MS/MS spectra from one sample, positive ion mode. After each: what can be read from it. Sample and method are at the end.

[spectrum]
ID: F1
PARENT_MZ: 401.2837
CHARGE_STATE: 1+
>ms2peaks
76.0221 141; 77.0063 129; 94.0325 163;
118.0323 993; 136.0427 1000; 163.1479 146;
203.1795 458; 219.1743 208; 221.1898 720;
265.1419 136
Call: Low-mass fragments fit 163.1479 C12H19+. Elutes at 269 s.

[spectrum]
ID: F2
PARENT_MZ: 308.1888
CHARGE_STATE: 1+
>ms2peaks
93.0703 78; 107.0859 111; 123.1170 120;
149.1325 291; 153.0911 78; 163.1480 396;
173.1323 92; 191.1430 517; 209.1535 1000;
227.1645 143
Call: Candidate ion formulas, none certain: C14H30NO4S+, score 0.86. The first would be C14H29NO4S as [M+H]+. If C14H30NO4S+: fragment formulas: 227.1645 C13H23O3+, 209.1535 C13H21O2+, 191.1430 C13H19O+, 173.1323 C13H17+, 163.1480 C12H19+, 153.0911 C9H13O2+, 149.1325 C11H17+, 123.1170 C9H15+, 107.0859 C8H11+, 93.0703 C7H9+. Elutes at 271 s.

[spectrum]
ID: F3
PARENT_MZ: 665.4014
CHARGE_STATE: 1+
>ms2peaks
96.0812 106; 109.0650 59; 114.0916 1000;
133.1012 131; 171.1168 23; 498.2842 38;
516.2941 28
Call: Low-mass fragments fit 133.1012 C10H13+, 114.0916 C6H12NO+, 109.0650 C7H9O+, 96.0812 C6H10N+. Candidate ion formulas, none certain: C35H57N2O10+, score 0.18. Elutes at 276 s.

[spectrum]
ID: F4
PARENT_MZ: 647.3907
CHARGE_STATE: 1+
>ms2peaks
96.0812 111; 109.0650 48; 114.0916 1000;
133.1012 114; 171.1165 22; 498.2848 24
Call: Low-mass fragments fit 133.1012 C10H13+, 114.0916 C6H12NO+, 96.0812 C6H10N+. Candidate ion formulas, none certain: C35H55N2O9+, score 0.48. Elutes at 276 s.

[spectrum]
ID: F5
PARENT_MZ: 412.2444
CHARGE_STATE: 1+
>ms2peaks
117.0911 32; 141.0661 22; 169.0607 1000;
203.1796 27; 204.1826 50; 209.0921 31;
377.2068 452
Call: Neutral losses: H2O + NH3 to 377.2068. Low-mass fragments fit 169.0607 C7H9N2O3+. Elutes at 277 s.

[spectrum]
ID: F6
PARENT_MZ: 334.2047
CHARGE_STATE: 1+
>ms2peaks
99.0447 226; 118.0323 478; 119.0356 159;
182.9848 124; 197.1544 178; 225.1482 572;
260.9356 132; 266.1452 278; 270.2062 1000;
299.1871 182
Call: Best ion formula, uncertain: C16H32NO4S+. Confidence 0.50. Elutes at 277 s.
Assigned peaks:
- 270.2062 C15H28NO3+ (loss of CH4OS)
- 225.1482 C13H21O3+
- 197.1544 C12H21O2+
- 118.0323 C4H8NOS+
- 99.0447 C5H7O2+

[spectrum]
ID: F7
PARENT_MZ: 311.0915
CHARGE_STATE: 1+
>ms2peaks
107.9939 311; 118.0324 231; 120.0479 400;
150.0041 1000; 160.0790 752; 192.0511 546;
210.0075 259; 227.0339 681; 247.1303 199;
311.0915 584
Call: Not annotated. Elutes at 282 s.

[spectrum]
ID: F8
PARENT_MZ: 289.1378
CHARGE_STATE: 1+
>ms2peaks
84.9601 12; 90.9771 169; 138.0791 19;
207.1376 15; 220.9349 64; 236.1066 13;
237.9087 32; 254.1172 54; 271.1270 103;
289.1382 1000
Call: Neutral losses: H2O to 271.1270. Elutes at 284 s.

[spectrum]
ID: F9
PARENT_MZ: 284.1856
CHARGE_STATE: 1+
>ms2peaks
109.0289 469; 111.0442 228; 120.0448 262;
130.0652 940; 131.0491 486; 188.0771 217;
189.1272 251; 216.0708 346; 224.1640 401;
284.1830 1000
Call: Neutral losses: C2H4O2 to 224.1640. Low-mass fragments fit 111.0442 C6H7O2+, 109.0289 C6H5O2+. Elutes at 285 s.

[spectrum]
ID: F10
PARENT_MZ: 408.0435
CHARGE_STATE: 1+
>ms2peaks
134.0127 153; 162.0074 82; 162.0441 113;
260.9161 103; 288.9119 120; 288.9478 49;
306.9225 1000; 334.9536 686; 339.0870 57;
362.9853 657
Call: Reads as inorganic or metal-containing ion. Confidence 0.80. Elutes at 288 s.

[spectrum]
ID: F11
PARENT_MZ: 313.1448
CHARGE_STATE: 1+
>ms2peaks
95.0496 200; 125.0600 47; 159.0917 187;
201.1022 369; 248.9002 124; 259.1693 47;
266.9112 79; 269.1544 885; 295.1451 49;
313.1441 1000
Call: Neutral losses: CO2 to 269.1544. Low-mass fragments fit 159.0917 C10H11N2+, 125.0600 C7H9O2+, 95.0496 C6H7O+. Often a marker: 159.0917 (tryptophan immonium); isomers are possible. Elutes at 289 s.

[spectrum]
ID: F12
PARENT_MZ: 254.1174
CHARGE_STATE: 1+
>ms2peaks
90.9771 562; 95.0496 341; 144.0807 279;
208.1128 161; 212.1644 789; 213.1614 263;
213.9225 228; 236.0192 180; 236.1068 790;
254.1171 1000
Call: Composition C16H16NO2+; not identified further. Elutes at 290 s.

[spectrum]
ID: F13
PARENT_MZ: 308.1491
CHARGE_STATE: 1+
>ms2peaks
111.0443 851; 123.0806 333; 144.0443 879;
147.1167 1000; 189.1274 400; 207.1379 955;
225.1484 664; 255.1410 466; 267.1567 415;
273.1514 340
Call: Best ion formula, uncertain: C16H22NO5+. Confidence 0.79. Elutes at 290 s.
Assigned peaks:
- 225.1484 C13H21O3+ (loss of C3HNO2)
- 207.1379 C13H19O2+
- 189.1274 C13H17O+
- 147.1167 C11H15+
- 144.0443 C9H6NO+
- 123.0806 C8H11O+
- 111.0443 C6H7O2+

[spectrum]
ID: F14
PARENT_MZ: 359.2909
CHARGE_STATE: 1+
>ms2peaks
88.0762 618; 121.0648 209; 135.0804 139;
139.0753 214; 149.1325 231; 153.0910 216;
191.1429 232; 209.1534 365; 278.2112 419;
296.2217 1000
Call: Likely formula C19H38N2O4 ([M+H]+, ion C19H39N2O4+). A better scan would help confirm this. Confidence 0.72. Elutes at 292 s.
Assigned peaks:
- 296.2217 C17H30NO3+ (loss of C2H9NO)
- 278.2112 C17H28NO2+ (loss of C2H11NO2)
- 191.1429 C13H19O+
- 153.0910 C9H13O2+
- 149.1325 C11H17+
- 139.0753 C8H11O2+
- 135.0804 C9H11O+
- 121.0648 C8H9O+
- 88.0762 C4H10NO+

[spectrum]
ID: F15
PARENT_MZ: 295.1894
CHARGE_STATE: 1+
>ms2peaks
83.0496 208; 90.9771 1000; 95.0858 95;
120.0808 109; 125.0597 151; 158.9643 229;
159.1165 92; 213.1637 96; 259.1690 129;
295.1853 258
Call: Neutral losses: 2 H2O to 259.1690. Low-mass fragments fit 159.1165 C12H15+, 125.0597 C7H9O2+, 120.0808 C8H10N+, 95.0858 C7H11+, 83.0496 C5H7O+. Elutes at 295 s.

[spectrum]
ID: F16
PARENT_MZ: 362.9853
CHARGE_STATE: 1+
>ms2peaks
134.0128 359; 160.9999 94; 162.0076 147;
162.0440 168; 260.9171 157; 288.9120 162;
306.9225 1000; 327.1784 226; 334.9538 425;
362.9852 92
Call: Neutral losses: C2H4 to 334.9538, C4H8 to 306.9225. Candidate ion formulas, none certain: C11H13BrClN4O3+, score 0.27. Elutes at 297 s.

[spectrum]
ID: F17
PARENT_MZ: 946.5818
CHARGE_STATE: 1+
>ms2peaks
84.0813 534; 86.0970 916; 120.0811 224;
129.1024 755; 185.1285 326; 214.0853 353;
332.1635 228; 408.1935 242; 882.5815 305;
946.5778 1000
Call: Low-mass fragments fit 129.1024 C6H13N2O+, 120.0811 C8H10N+, 86.0970 C5H12N+, 84.0813 C5H10N+. Often a marker: 120.0811 (phenylalanine immonium), 86.0970 (leucine or isoleucine immonium), 84.0813 (lysine or pipecolate immonium); isomers are possible. Elutes at 297 s.

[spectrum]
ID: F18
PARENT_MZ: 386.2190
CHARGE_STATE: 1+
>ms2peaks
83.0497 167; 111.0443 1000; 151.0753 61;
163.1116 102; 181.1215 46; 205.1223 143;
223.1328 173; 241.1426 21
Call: Low-mass fragments fit 163.1116 C11H15O+, 111.0443 C6H7O2+, 83.0497 C5H7O+. Elutes at 298 s.

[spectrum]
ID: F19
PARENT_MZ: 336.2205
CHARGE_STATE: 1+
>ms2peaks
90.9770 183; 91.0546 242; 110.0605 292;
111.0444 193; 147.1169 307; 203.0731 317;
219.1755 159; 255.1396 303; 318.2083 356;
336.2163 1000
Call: Low-mass fragments fit 147.1169 C11H15+, 111.0444 C6H7O2+, 110.0605 C6H8NO+, 91.0546 C7H7+. Often a marker: 91.0546 (benzyl or tropylium); isomers are possible. Elutes at 304 s.

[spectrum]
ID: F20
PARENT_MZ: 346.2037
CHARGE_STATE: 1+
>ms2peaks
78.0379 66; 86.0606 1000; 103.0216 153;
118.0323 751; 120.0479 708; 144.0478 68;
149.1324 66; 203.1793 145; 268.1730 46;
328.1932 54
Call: Candidate ion formulas, none certain: C17H32NO4S+, score 0.83. The first would be C17H31NO4S as [M+H]+. If C17H32NO4S+: peaks explained: 328.1932 C17H30NO3S+, 268.1730 C15H26NOS+, 203.1793 C15H23+, 149.1324 C11H17+, 144.0478 C6H10NOS+, 120.0479 C4H10NOS+, 118.0323 C4H8NOS+, 103.0216 C4H7OS+, 86.0606 C4H8NO+, 78.0379 C2H8NS+. Elutes at 307 s.

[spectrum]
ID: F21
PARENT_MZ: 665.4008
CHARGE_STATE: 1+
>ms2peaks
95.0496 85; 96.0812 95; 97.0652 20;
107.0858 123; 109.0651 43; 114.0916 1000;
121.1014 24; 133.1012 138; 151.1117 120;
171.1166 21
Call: Low-mass fragments fit 151.1117 C10H15O+, 133.1012 C10H13+, 114.0916 C6H12NO+, 107.0858 C8H11+, 96.0812 C6H10N+, 95.0496 C6H7O+. Candidate ion formulas, none certain: C35H57N2O10+, score 0.36. Elutes at 308 s.

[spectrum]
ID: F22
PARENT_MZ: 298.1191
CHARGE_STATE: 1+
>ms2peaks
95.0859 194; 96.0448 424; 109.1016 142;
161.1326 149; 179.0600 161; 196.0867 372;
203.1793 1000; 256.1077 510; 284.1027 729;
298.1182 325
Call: Neutral losses: C2H2O to 256.1077. Low-mass fragments fit 161.1326 C12H17+, 109.1016 C8H13+, 96.0448 C5H6NO+, 95.0859 C7H11+. Elutes at 309 s.

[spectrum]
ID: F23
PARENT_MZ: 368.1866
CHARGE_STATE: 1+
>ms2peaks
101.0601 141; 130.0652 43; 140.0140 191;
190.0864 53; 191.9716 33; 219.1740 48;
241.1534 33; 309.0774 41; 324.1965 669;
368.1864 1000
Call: Best ion formula, uncertain: C22H26NO4+. Confidence 0.62. Elutes at 310 s.
Assigned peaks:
- 368.1864 precursor
- 324.1965 C21H26NO2+ (loss of CO2)
- 190.0864 C11H12NO2+
- 130.0652 C9H8N+
- 101.0601 C5H9O2+

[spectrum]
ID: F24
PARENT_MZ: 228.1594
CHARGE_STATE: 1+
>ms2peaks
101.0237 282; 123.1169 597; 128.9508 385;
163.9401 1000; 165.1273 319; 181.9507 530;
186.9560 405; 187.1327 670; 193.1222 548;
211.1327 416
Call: Composition C12H22NO3+; not identified further. Confidence 0.93. Elutes at 311 s.
Assigned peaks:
- 211.1327 C12H19O3+ (loss of NH3)
- 193.1222 C12H17O2+ (loss of H2O + NH3)
- 187.1327 C10H19O3+ (loss of C2H3N)
- 165.1273 C11H17O+ (loss of CH5NO2)
- 123.1169 C9H15+
- 101.0237 C4H5O3+

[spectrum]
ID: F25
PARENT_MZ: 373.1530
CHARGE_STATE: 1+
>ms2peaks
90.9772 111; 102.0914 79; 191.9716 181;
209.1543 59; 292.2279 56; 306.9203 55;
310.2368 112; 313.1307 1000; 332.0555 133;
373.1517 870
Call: Best ion formula, uncertain: C21H22N2NaO3+. Another ion of the same compound would help confirm this. Confidence 0.75. Elutes at 311 s.
Assigned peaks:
- 373.1517 precursor
- 313.1307 C19H18N2NaO+ (loss of C2H4O2)
- 102.0914 C5H12NO+

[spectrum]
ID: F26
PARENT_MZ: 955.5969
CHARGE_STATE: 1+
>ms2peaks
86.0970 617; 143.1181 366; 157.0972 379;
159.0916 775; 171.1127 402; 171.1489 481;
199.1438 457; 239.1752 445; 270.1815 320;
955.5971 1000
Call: Low-mass fragments fit 171.1489 C9H19N2O+, 171.1127 C8H15N2O2+, 159.0916 C10H11N2+, 157.0972 C7H13N2O2+, 143.1181 C7H15N2O+, 86.0970 C5H12N+. Often a marker: 159.0916 (tryptophan immonium), 86.0970 (leucine or isoleucine immonium); isomers are possible. Elutes at 315 s.

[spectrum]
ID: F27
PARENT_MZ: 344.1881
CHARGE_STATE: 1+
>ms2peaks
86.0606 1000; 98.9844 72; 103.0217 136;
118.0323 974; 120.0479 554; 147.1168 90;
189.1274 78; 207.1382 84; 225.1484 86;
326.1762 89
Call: Likely formula C17H29NO4S ([M+H]+, ion C17H30NO4S+). Confidence 0.73. Elutes at 318 s.
Assigned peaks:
- 225.1484 C13H21O3+
- 207.1382 C13H19O2+
- 189.1274 C13H17O+
- 147.1168 C11H15+
- 120.0479 C4H10NOS+
- 118.0323 C4H8NOS+
- 103.0217 C4H7OS+
- 86.0606 C4H8NO+

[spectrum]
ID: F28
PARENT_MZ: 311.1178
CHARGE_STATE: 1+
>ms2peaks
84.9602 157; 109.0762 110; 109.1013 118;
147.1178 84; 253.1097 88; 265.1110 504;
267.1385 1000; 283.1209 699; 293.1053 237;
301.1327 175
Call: Low-mass fragments fit 109.1013 C8H13+, 109.0762 C6H9N2+. Elutes at 319 s.

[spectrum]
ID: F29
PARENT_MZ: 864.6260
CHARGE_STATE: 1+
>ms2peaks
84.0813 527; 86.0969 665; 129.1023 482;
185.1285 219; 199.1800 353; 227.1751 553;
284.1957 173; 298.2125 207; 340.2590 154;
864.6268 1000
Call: Low-mass fragments fit 129.1023 C6H13N2O+, 86.0969 C5H12N+, 84.0813 C5H10N+. Often a marker: 86.0969 (leucine or isoleucine immonium), 84.0813 (lysine or pipecolate immonium); isomers are possible. Elutes at 322 s.

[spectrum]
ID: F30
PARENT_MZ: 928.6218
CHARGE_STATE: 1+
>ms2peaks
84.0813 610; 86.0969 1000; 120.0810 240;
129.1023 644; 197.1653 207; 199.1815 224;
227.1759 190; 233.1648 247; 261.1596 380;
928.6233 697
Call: Low-mass fragments fit 129.1023 C6H13N2O+, 120.0810 C8H10N+, 86.0969 C5H12N+, 84.0813 C5H10N+. Often a marker: 120.0810 (phenylalanine immonium), 86.0969 (leucine or isoleucine immonium), 84.0813 (lysine or pipecolate immonium); isomers are possible. Elutes at 323 s.

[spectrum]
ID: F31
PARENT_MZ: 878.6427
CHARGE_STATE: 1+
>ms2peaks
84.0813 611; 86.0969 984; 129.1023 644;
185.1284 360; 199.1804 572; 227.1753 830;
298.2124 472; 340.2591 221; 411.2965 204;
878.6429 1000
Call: Low-mass fragments fit 129.1023 C6H13N2O+, 86.0969 C5H12N+, 84.0813 C5H10N+. Often a marker: 86.0969 (leucine or isoleucine immonium), 84.0813 (lysine or pipecolate immonium); isomers are possible. Elutes at 326 s.

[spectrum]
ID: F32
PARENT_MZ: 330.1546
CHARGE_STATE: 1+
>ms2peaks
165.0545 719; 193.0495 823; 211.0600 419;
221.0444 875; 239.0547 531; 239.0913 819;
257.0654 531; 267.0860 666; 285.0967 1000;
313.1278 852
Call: Best ion formula, uncertain: C15H24NO7+. Confidence 0.90. Elutes at 328 s.
Assigned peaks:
- 313.1278 C15H21O7+ (loss of NH3)
- 285.0967 C13H17O7+ (loss of C2H7N)
- 267.0860 C13H15O6+ (loss of C2H9NO)
- 257.0654 C11H13O7+ (loss of C4H11N)
- 239.0913 C12H15O5+ (loss of C3H9NO2)
- 211.0600 C10H11O5+
- 165.0545 C9H9O3+

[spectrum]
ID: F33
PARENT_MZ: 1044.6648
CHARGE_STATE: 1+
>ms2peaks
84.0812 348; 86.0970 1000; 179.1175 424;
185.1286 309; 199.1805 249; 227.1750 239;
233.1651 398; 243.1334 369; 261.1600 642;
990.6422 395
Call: Low-mass fragments fit 86.0970 C5H12N+, 84.0812 C5H10N+. Often a marker: 86.0970 (leucine or isoleucine immonium), 84.0812 (lysine or pipecolate immonium); isomers are possible. Elutes at 329 s.

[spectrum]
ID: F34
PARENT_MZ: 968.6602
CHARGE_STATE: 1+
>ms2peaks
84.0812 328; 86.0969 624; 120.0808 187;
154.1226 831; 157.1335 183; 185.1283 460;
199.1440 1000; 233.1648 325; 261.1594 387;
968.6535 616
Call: Low-mass fragments fit 157.1335 C8H17N2O+, 154.1226 C9H16NO+, 120.0808 C8H10N+, 86.0969 C5H12N+, 84.0812 C5H10N+. Often a marker: 120.0808 (phenylalanine immonium), 86.0969 (leucine or isoleucine immonium), 84.0812 (lysine or pipecolate immonium); isomers are possible. Elutes at 336 s.

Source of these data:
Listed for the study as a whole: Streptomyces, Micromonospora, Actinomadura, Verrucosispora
MS platform: Q Exactive
Strain: PTE-040
Material: bacterial culture crude extract
Time: 7 days
Method: Q Exactive, C18, positive mode
Medium: medium A1
Extract: ethyl acetate
Data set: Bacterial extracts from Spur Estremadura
